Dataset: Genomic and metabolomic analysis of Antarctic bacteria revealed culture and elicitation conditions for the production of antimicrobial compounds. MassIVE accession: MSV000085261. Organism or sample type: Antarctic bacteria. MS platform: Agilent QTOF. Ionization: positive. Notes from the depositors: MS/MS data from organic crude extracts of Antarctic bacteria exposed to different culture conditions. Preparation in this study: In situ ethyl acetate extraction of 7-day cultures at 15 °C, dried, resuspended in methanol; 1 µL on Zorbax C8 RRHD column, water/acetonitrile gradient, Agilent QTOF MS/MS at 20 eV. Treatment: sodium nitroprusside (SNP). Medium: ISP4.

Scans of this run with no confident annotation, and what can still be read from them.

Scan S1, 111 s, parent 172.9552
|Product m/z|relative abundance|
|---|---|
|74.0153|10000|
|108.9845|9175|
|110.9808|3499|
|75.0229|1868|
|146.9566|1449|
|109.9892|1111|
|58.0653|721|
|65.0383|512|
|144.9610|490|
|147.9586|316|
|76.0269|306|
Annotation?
Tentative composition C7H3Cl2O+. (p = 0.60).
Candidates for C7H4Cl2O2 [M+H-H2O]+, with the chance of each: 2,6-dichlorobenzoic acid, O=C(O)c1c(Cl)cccc1Cl, p=45% | something else, p=55%
Fragment ions: 144.9610 C6H3Cl2+

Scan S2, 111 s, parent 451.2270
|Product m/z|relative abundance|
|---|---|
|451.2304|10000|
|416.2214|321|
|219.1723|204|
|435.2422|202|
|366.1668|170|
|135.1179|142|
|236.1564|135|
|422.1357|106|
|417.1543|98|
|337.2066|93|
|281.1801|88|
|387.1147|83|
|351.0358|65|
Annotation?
Ion formula C22H36NaO8+; adduct and structure open. Another ion of the same compound would help confirm this.

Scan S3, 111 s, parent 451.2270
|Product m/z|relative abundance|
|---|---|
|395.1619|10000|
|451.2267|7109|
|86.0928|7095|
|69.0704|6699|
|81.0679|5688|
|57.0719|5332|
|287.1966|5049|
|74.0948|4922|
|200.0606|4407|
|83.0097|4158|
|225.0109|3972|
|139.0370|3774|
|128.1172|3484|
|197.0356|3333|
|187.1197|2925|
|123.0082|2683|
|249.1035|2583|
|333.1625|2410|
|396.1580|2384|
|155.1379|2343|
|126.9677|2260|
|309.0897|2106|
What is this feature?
Ion formula C22H36NaO8+; adduct and structure open. Another ion of the same compound would help confirm this.

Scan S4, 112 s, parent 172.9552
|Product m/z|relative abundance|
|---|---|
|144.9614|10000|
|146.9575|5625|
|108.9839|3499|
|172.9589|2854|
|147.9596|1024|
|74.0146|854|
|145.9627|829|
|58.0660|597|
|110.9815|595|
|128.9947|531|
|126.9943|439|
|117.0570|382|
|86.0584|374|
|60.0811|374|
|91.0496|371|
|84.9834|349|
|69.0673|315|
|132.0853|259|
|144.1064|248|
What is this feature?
Likely inorganic or metal-containing ion. (p = 0.80)

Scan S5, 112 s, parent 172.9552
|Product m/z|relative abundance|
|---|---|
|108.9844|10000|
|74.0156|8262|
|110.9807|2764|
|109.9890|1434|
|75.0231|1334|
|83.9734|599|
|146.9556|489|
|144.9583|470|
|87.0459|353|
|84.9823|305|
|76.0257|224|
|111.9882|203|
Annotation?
Tentative composition C7H3Cl2O+. (p = 0.60).
Candidates for C7H4Cl2O2 [M+H-H2O]+, with the chance of each: 2,6-dichlorobenzoic acid, O=C(O)c1c(Cl)cccc1Cl, p=45% | something else, p=55%

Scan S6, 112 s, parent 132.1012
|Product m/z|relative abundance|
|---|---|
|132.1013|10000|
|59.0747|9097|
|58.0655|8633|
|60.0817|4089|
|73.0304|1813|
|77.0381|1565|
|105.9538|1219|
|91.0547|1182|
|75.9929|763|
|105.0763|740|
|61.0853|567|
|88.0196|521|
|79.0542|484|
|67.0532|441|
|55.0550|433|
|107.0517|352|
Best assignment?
Ion formula C6H14NO2+; adduct and structure open. This scan alone may not settle the call.

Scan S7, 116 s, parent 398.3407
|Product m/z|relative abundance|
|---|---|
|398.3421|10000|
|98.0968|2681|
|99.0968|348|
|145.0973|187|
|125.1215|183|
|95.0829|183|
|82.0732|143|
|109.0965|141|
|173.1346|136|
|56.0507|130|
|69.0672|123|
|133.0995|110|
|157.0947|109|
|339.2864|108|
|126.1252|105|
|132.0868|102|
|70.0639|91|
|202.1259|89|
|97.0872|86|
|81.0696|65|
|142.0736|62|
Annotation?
Tentatively Solanidine, CC1CCC2C(C)C3C(CC4C5CC=C6CC(O)CCC6(C)C5CCC43C)N2C1 (C27H43NO, [M+H]+). This scan alone may not settle the call. (p = 0.54).
Candidates for C27H43NO [M+H]+, with the chance of each: Solanidine, CC1CCC2C(C)C3C(CC4C5CC=C6CC(O)CCC6(C)C5CCC43C)N2C1, p=54% | CC1CCC2C(C)C3C(CC4C5CCC6=CC(O)CCC6(C)C5CCC43C)N2C1, p=10% | Veralinine, CC1CCC(C(C)C2(C)CCC3C2=CCC2C3CC=C3CC(O)CCC32C)NC1, p=3% | something else, p=33%
Fragment ions: 56.0507 C3H6N+ | 98.0968 C6H12N+ | 133.0995 C10H13+ | 398.3421 C27H44NO+ (precursor)

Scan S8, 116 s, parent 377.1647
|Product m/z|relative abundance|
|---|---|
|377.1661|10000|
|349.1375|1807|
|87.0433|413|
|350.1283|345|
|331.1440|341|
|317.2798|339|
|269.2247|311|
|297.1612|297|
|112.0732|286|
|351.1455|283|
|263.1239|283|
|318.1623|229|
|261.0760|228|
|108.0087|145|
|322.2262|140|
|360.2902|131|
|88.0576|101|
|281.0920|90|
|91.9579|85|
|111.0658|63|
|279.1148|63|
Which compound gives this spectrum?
Tentative composition C24H26O2P+. This scan alone may not settle the call.

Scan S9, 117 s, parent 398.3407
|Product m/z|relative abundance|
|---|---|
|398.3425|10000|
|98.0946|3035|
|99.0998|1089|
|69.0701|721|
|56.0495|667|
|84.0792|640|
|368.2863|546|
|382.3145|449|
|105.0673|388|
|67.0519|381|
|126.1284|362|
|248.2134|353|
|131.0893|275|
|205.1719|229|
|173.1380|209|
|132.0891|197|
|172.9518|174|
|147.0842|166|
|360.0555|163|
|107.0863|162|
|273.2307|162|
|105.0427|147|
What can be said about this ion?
Tentatively Solanidine, CC1CCC2C(C)C3C(CC4C5CC=C6CC(O)CCC6(C)C5CCC43C)N2C1 (C27H43NO, [M+H]+). Likely class: Steroids and steroid derivatives. (p = 0.58).
Candidates, with the chance of each: Solanidine, CC1CCC2C(C)C3C(CC4C5CC=C6CC(O)CCC6(C)C5CCC43C)N2C1 as [M+H]+, p=58% | CC1CCC2C(C)C3C(CC4C5CCC6=CC(O)CCC6(C)C5CCC43C)N2C1 as [M+H]+, p=11% | Teinemine, CC1CCC(C(C)C2C(O)CC3C4CC=C5CC(O)CCC5(C)C4CCC32C)NC1 as [M+H-H2O]+, p=3% | something else, p=28%
Fragment ions: 56.0495 C3H6N+ | 69.0701 C5H9+ | 84.0792 C5H10N+ | 98.0946 C6H12N+ | 107.0863 C8H11+ | 126.1284 C8H16N+ | 398.3425 C27H44NO+ (precursor)

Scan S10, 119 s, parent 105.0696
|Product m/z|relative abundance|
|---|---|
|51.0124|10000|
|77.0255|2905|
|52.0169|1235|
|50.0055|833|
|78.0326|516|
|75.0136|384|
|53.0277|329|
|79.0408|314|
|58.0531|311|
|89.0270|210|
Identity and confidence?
Tentative composition C8H9+. Much of the strong signal is not assigned to this ion.

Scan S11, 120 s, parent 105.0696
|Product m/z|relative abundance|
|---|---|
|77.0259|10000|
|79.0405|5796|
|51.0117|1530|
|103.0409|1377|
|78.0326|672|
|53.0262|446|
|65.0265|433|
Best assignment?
Ion formula C8H9+; adduct and structure open. This scan alone may not settle the call. Much of the strong signal is not assigned to this ion.

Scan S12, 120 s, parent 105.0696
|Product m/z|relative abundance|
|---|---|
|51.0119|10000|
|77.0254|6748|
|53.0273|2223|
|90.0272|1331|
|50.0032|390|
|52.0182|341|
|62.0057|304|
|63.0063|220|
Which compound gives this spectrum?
Tentative composition C8H9+. Much of the strong signal is not assigned to this ion.

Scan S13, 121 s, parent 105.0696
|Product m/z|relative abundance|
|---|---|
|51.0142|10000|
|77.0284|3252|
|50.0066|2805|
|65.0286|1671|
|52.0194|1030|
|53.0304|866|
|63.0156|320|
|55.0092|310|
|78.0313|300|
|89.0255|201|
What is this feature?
Tentative composition C8H9+. Much of the strong signal is not assigned to this ion.

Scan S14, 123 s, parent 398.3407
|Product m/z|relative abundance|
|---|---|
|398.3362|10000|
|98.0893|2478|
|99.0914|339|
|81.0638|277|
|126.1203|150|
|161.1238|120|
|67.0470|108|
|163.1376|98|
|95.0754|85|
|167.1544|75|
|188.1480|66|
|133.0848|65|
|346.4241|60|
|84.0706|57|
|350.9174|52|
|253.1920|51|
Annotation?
Ion formula C27H44NO+; adduct and structure open. This scan alone may not settle the call.

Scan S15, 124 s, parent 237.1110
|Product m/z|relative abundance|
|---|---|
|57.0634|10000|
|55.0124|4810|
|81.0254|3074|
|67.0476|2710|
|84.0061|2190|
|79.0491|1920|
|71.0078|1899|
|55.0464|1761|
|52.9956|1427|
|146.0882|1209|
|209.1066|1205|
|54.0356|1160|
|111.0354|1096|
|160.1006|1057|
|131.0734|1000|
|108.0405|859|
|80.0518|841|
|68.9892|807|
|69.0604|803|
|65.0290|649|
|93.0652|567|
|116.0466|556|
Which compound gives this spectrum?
Tentative composition C13H17O4+. Another ion of the same compound would help confirm this. Much of the strong signal is not assigned to this ion.

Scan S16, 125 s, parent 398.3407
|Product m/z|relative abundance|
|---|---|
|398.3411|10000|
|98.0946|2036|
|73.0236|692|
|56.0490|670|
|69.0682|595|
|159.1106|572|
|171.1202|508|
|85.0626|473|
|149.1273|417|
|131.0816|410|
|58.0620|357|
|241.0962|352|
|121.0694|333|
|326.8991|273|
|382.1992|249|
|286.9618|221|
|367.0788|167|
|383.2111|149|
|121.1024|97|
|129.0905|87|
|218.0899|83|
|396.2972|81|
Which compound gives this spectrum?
[M+H]+ of C27H43NO; a weak lead is Solanidine, CC1CCC2C(C)C3C(CC4C5CC=C6CC(O)CCC6(C)C5CCC43C)N2C1 or something close to it.

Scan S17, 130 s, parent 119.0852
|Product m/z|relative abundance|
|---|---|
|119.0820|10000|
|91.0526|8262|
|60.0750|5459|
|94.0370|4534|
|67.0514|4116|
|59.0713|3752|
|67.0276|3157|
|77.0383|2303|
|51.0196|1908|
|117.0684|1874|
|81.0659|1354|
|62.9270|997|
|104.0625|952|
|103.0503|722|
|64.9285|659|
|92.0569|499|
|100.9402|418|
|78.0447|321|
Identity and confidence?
Losses from the precursor: C3H6 to 77.0383. No formula scored well. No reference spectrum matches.

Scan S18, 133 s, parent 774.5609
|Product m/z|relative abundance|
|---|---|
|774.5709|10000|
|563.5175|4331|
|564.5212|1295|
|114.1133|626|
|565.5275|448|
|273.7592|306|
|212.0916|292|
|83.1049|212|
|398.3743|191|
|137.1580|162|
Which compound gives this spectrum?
Probably PS 36:0, C42H82NO10P, as [M+H-H2O]+. This scan alone may not settle the call. (p = 0.72).
Fragment ions: 212.0916 C10H14NO4+ | 774.5709 C42H81NO9P+ (precursor)

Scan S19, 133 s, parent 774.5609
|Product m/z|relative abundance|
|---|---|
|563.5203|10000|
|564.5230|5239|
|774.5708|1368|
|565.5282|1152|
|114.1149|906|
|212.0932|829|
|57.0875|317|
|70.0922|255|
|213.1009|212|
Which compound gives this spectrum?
Probably PS 36:0, C42H82NO10P, as [M+H-H2O]+. This scan alone may not settle the call. (p = 0.72).
Fragment ions: 212.0932 C10H14NO4+ | 563.5203 C40H67O+ | 774.5708 C42H81NO9P+ (precursor)

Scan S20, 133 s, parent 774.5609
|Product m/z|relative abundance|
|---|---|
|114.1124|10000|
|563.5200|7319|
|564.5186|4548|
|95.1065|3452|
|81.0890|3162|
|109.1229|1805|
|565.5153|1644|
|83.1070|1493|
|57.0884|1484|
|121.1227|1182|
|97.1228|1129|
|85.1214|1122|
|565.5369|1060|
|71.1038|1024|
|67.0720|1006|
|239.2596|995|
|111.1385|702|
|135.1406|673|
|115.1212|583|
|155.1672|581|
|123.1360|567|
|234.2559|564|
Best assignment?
Tentative composition C42H81NO9P+.

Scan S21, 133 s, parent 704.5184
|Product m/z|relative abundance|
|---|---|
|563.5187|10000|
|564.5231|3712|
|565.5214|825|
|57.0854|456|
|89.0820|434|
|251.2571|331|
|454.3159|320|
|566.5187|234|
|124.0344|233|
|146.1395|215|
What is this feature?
Tentative composition C34H74NO13+. This scan alone may not settle the call.

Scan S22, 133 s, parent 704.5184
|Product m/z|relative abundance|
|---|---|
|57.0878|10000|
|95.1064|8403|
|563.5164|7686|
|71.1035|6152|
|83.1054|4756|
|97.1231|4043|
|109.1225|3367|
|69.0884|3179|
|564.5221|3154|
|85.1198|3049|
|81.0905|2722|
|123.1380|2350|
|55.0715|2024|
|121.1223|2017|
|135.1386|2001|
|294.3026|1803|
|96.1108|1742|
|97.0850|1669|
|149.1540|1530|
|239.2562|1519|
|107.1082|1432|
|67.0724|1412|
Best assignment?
Ion formula C38H75NO8P+; adduct and structure open. This scan alone may not settle the call. Much of the strong signal is not assigned to this ion.
